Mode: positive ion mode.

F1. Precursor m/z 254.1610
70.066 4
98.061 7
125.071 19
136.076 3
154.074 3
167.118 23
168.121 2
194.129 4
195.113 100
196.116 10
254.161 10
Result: [M+H]+ of C11H19N5O2; a weak lead is Verpacamide A, NC(N)=NCCCC1NC(=O)C2CCCN2C1=O or something close to it. Likely class: Carboxylic acids and derivatives. It comes off at 39 s.
Ranked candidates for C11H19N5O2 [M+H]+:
Verpacamide A, NC(N)=NCCCC1NC(=O)C2CCCN2C1=O 0.68
none of these 0.32
Peak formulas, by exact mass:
98.061 C5H8NO+
125.071 C6H9N2O+
167.118 C9H15N2O+ loss of C2H5N3O
194.129 C10H16N3O+ loss of CH4N2O
195.113 C10H15N2O2+ loss of CH5N3
254.161 precursor

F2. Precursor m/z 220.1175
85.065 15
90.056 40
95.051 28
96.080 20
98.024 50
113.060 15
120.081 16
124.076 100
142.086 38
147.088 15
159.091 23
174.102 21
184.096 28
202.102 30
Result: Likely pantothenic acid, CC(C)(CO)C(O)C(=O)NCCC(=O)O (C9H17NO5, [M+H]+). Likely class: Organooxygen compounds. It comes off at 50 s.
Ranked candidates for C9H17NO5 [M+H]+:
pantothenic acid, CC(C)(CO)C(O)C(=O)NCCC(=O)O 0.90
none of these 0.10
Peak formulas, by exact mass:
85.065 C5H9O+
90.056 C3H8NO2+
96.080 C6H10N+
98.024 C4H4NO2+
113.060 C6H9O2+
120.081 C8H10N+
124.076 C7H10NO+ loss of C2H8O4
142.086 C7H12NO2+ loss of C2H6O3
184.096 C9H14NO3+ loss of 2 H2O

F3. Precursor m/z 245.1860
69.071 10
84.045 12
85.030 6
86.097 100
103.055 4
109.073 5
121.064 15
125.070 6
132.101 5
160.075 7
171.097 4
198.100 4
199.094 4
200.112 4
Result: [M+H]+ of C12H24N2O3; probably Leucylleucine, CC(C)CC(N)C(=O)NC(CC(C)C)C(=O)O or a near isomer. Likely class: Carboxylic acids and derivatives. This scan alone may not settle the call. It comes off at 175 s.
Ranked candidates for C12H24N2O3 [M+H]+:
Leucylleucine, CC(C)CC(N)C(=O)NC(CC(C)C)C(=O)O 0.21
H-Leu-Ile-OH, CCC(C)C(NC(=O)C(N)CC(C)C)C(=O)O 0.10
H-Ile-Leu-OH, CCC(C)C(N)C(=O)NC(CC(C)C)C(=O)O 0.06
Isoleucylisoleucine, CCC(C)C(N)C(=O)NC(C(=O)O)C(C)CC 0.03
none of these 0.60
Peak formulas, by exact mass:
84.045 C4H6NO+
86.097 C5H12N+
121.064 C8H9O+
125.070 C6H9N2O+
132.101 C6H14NO2+

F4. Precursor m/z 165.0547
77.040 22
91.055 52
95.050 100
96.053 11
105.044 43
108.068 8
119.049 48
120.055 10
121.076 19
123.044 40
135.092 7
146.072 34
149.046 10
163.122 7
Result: Composition C9H9O3+; not identified further. This scan alone may not settle the call. It comes off at 24 s.
Peak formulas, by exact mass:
91.055 C7H7+ loss of C2H2O3
95.050 C6H7O+ loss of C3H2O2
119.049 C8H7O+ loss of CH2O2
123.044 C7H7O2+ loss of C2H2O

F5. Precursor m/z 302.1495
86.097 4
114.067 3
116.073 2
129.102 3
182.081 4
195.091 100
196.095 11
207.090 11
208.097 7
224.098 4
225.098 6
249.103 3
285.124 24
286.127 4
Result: Likely formula C16H19N3O3 ([M+H]+, ion C16H20N3O3+). Likely class: Harmala alkaloids. This scan alone may not settle the call. It comes off at 170 s.
Ranked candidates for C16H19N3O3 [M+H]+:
CC(NC(=O)C1Cc2c([nH]c3ccccc23)C(C)N1)C(=O)O (in silico) 0.17
none of these 0.83
Peak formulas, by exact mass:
182.081 C9H12NO3+
195.091 C13H11N2+
208.097 C11H14NO3+ loss of C5H6N2
285.124 C16H17N2O3+ loss of NH3

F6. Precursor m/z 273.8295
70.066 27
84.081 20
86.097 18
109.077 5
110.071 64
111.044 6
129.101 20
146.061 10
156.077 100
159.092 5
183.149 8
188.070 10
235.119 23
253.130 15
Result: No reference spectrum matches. No formula scored well. It comes off at 166 s.

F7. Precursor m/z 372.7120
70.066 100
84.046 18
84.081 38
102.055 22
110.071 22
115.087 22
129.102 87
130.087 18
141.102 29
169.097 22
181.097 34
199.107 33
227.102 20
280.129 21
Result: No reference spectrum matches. No formula scored well. By mass alone: 141.102 C7H13N2O+, 129.102 C6H13N2O+, 115.087 C5H11N2O+, 110.071 C5H8N3+, 102.055 C4H8NO2+, 84.081 C5H10N+, 70.066 C4H8N+. It comes off at 165 s.

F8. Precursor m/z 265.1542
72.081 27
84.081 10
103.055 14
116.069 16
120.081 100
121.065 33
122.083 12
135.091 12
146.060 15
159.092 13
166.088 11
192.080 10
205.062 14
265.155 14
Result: Likely formula C14H20N2O3 ([M+H]+, ion C14H21N2O3+). Likely class: Carboxylic acids and derivatives. It comes off at 169 s.
Peak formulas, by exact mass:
72.081 C4H10N+
84.081 C5H10N+
120.081 C8H10N+
121.065 C8H9O+
135.091 C8H11N2+
146.060 C9H8NO+
159.092 C10H11N2+
265.155 precursor

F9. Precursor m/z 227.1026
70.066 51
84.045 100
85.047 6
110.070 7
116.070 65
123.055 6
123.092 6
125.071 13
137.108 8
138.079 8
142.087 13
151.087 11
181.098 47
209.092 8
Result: [M+H]+ of C10H14N2O4; a weak lead is PyroGlu-Pro, O=C1CCC(C(=O)N2CCCC2C(=O)O)N1 or something close to it. Likely class: Carboxylic acids and derivatives. It comes off at 49 s.
Ranked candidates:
PyroGlu-Pro, O=C1CCC(C(=O)N2CCCC2C(=O)O)N1 as [M+H]+ 0.55
Glu-Pro, NC(CCC(=O)O)C(=O)N1CCCC1C(=O)O as [M+H-H2O]+ 0.06
none of these 0.39
Peak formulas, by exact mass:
84.045 C4H6NO+
116.070 C5H10NO2+
123.055 C6H7N2O+
123.092 C7H11N2+
125.071 C6H9N2O+
137.108 C8H13N2+ loss of C2H2O4
142.087 C7H12NO2+ loss of C3H3NO2
151.087 C8H11N2O+ loss of C2H4O3
181.098 C9H13N2O2+ loss of CH2O2
209.092 C10H13N2O3+ loss of H2O

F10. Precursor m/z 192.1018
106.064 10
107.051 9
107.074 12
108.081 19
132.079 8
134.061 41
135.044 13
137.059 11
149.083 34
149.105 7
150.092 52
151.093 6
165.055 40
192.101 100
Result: Composition C11H14NO2+; not identified further. This scan alone may not settle the call. It comes off at 183 s.
Peak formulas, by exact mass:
108.081 C7H10N+ loss of C4H4O2
134.061 C8H8NO+ loss of C3H6O
135.044 C8H7O2+ loss of C3H7N
149.083 C9H11NO+•
150.092 C9H12NO+ loss of C2H2O
192.101 precursor

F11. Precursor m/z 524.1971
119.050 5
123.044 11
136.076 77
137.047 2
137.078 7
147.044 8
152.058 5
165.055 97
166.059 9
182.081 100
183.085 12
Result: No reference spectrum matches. No formula scored well. By mass alone: 136.076 C8H10NO+, 123.044 C7H7O2+. It comes off at 27 s.

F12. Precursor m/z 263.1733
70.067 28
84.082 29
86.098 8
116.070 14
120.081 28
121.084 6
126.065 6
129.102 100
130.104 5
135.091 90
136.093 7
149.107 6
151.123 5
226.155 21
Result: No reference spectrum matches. No formula scored well. By mass alone: 151.123 C9H15N2+, 149.107 C9H13N2+, 135.091 C8H11N2+, 129.102 C6H13N2O+, 120.081 C8H10N+, 116.070 C5H10NO2+. It comes off at 173 s.

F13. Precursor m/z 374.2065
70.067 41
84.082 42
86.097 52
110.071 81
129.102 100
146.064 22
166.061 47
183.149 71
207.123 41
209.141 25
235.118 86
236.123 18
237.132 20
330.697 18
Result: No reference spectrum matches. No formula scored well. By mass alone: 110.071 C5H8N3+, 86.097 C5H12N+. It comes off at 178 s.

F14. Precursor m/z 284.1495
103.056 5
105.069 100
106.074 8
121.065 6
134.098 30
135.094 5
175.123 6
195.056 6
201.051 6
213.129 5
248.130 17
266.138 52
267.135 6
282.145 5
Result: Likely formula C14H21NO5 ([M+H]+, ion C14H22NO5+). This scan alone may not settle the call. It comes off at 66 s.
Ranked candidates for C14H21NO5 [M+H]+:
3,4,5,6-tetrahydroxy-2-(2-phenylethylamino)hexanal, O=CC(NCCc1ccccc1)C(O)C(O)C(O)CO 0.13
OCC1OC(O)(CNCCc2ccccc2)C(O)C1O (in silico) 0.05
OC1COC(O)(CNCCc2ccccc2)C(O)C1O (in silico) 0.05
OCC1(O)OC(CNCCc2ccccc2)C(O)C1O 0.03
none of these 0.74
Peak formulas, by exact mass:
105.069 C8H9+
121.065 C8H9O+
266.138 C14H20NO4+ loss of H2O

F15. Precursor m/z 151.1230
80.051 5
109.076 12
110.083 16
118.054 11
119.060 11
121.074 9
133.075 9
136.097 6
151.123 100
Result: Likely formula C9H14N2 ([M+H]+, ion C9H15N2+). It comes off at 64 s.

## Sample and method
Source given for the study: food metagenome
MS platform: maXis
Preparation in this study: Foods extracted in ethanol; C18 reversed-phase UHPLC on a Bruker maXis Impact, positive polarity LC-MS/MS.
Sample: dose: 10x dilution; extract: ethanol; material: food; method: C18 RP-UHPLC, positive mode, maXis Impact
Study: FOOD Project - Plate 1
Keywords: Global FoodOmics, plate_1, simple and complex
Accession: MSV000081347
